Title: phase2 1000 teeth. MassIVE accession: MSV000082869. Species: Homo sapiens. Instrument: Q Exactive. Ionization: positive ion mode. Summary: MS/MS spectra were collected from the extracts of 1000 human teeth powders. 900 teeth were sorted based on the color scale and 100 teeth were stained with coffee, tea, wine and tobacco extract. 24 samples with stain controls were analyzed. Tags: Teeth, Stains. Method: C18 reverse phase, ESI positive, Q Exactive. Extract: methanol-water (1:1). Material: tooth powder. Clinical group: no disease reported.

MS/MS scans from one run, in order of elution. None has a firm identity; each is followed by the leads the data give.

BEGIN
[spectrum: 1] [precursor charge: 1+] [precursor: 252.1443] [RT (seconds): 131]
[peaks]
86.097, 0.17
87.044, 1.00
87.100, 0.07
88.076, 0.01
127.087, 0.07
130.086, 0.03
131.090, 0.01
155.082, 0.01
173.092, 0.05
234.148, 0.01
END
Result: Best ion formula, uncertain: C10H22NO6+. This ion alone may not settle the call.

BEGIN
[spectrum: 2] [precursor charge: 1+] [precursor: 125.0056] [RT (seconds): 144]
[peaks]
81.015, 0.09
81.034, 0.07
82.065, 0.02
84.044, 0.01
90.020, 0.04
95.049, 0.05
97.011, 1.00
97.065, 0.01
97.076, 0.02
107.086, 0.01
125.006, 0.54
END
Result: Mass differences fit CO to 97.011. Fragment formulas: 97.011 C5H5S+, 81.034 C5H5O+. Likely formula C6H4OS ([M+H]+, ion C6H5OS+).

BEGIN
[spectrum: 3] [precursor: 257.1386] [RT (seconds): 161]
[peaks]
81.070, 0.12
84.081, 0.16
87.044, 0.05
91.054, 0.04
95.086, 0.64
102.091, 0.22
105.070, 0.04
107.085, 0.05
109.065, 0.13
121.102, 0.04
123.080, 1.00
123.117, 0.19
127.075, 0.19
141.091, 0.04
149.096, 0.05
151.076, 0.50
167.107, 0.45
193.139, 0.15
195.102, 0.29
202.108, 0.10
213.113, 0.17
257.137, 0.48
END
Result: Mass differences fit C6H10O5 to 95.086. Low-mass fragments fit 127.075 C7H11O2+, 123.117 C9H15+, 123.080 C8H11O+, 109.065 C7H9O+, 102.091 C5H12NO+, 95.086 C7H11+, 84.081 C5H10N+, 81.070 C6H9+.

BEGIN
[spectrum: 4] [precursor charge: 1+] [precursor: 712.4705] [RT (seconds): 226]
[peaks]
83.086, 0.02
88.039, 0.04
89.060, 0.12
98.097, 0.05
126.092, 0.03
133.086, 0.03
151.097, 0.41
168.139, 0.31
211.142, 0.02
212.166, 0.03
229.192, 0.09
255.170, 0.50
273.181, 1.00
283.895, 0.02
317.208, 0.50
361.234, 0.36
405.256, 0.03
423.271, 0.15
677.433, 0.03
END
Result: Low-mass fragments fit 168.139 C10H18NO+, 89.060 C4H9O2+.

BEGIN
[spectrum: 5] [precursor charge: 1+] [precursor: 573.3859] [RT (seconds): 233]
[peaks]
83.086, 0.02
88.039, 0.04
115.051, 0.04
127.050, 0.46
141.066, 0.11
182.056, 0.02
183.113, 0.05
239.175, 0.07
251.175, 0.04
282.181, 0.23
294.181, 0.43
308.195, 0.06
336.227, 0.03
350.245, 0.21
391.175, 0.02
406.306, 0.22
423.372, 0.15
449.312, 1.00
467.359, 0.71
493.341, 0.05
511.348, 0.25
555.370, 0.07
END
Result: Peaks explained: 511.348 C26H47N4O6+, 449.312 C23H45O8+, 406.306 C23H40N3O3+, 294.181 C15H24N3O3+, 282.181 C14H24N3O3+, 127.050 C5H7N2O2+. Best ion formula, uncertain: C28H53N4O8+.

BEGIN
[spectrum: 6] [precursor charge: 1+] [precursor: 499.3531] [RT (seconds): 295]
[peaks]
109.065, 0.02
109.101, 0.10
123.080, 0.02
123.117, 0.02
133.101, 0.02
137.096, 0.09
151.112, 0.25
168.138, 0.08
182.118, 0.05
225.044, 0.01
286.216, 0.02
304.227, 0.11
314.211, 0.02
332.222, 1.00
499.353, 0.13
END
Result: Assigned ions: 332.222 C20H30NO3+, 304.227 C19H30NO2+, 151.112 C10H15O+. Likely formula C30H46N2O4 ([M+H]+, ion C30H47N2O4+).

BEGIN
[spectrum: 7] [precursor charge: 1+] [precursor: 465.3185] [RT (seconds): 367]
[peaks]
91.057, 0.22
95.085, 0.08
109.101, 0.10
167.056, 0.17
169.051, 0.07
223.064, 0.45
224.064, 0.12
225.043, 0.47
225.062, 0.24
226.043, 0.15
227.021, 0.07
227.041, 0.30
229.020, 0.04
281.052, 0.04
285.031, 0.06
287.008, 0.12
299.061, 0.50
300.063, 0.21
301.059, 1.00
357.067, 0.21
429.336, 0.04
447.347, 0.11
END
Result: Low-mass fragments fit 109.101 C8H13+, 95.085 C7H11+.

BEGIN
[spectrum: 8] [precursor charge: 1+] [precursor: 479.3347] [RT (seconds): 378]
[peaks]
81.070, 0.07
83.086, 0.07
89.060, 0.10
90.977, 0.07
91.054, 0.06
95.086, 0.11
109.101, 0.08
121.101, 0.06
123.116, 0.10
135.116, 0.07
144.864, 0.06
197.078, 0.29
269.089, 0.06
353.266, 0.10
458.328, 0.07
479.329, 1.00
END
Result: Low-mass fragments fit 123.116 C9H15+, 121.101 C9H13+, 109.101 C8H13+, 95.086 C7H11+, 91.054 C7H7+, 89.060 C4H9O2+, 83.086 C6H11+, 81.070 C6H9+. Tentative formulas, best first: C26H48NaO6+ 0.10.

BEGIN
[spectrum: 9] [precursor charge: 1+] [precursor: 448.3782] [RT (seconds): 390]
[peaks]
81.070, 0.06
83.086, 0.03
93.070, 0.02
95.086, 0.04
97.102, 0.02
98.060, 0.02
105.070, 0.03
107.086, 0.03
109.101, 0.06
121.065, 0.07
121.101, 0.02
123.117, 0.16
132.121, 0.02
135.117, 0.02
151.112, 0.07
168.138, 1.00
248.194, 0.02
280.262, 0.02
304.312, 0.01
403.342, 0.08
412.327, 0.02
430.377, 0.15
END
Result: Fragments: 168.138 C10H18NO+, 151.112 C10H15O+, 123.117 C9H15+, 121.065 C8H9O+, 109.101 C8H13+, 81.070 C6H9+. Best ion formula, uncertain: C28H50NO3+.
